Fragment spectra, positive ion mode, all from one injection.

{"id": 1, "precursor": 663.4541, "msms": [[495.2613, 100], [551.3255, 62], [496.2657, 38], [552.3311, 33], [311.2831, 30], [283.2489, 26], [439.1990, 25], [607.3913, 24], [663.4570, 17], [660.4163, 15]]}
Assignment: Composition C42H64O4P+; not identified further. This scan alone may not settle the call. RT 7.1 min.

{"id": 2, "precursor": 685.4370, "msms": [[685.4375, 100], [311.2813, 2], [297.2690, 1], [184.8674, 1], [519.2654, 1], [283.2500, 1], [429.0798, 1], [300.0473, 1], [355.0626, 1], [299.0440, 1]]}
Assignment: Composition C42H63NaO4P+; not identified further. This ion alone may not settle the call. RT 6.9 min.

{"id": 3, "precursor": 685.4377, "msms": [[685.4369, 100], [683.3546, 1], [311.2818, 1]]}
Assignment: Ion formula probably C37H67O7P2+. This scan alone may not settle the call. RT 7.2 min.

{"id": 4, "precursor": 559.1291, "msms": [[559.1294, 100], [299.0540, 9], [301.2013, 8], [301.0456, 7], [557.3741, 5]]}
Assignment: Ion formula probably C26H25ClN6NaO3S+. This scan alone may not settle the call. Confidence 0.69. RT 6.2 min.
Peak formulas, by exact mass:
299.0540: C15H8N4NaO2+
559.1294: precursor
Candidates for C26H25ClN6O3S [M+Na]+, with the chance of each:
N#CCCN(C1CCCC1)S(=O)(=O)c1ccc(Nc2ncc3c(n2)-c2ccc(Cl)cc2NC(=O)C3)cc1: 8%
[C-]#[N+]CCN(C1CCCC1)S(=O)(=O)c1ccc(Nc2ncc3c(n2)-c2ccc(Cl)cc2NC(=O)C3)cc1: 3%
none of these: 89%

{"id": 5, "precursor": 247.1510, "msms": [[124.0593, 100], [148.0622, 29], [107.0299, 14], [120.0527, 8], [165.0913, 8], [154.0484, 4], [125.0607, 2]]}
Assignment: No confident match or formula. RT 6.8 min.

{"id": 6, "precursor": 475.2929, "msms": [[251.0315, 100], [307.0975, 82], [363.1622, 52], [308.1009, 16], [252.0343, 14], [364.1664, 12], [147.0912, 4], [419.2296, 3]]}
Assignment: Ion formula probably C26H35N8O+. This ion alone may not settle the call. Some main peaks are unassigned, so the spectrum may be mixed. RT 5.7 min.

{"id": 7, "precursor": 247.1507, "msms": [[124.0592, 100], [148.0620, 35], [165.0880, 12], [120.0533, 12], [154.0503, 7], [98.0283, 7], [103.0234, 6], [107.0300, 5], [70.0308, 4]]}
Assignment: Not annotated. RT 6.1 min.

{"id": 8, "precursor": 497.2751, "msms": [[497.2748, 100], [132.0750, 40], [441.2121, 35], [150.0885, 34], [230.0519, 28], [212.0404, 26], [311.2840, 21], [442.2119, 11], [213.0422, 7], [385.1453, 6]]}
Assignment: Ion formula probably C26H34N8NaO+. This scan alone may not settle the call. Confidence 0.78. RT 5.7 min.
Peak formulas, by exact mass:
150.0885: C7H13NNaO+
441.2121: C22H26N8NaO+ (loss of C4H8)
497.2748: precursor

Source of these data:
Study organism: Skin microbe isolates
Mass spectrometer: impact HD
Study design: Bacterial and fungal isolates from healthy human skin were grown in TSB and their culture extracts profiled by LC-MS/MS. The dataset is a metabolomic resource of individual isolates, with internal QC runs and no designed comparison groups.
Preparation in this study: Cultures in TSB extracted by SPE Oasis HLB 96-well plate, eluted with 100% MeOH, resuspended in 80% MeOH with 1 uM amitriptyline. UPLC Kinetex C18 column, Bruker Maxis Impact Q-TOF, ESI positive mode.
Setting: human skin isolate
Material: culture extract of skin isolate
Medium: TSB
Extract: SPE HLB, 100% MeOH elution
Title: Human Skin Microbiome Isolates
Tags: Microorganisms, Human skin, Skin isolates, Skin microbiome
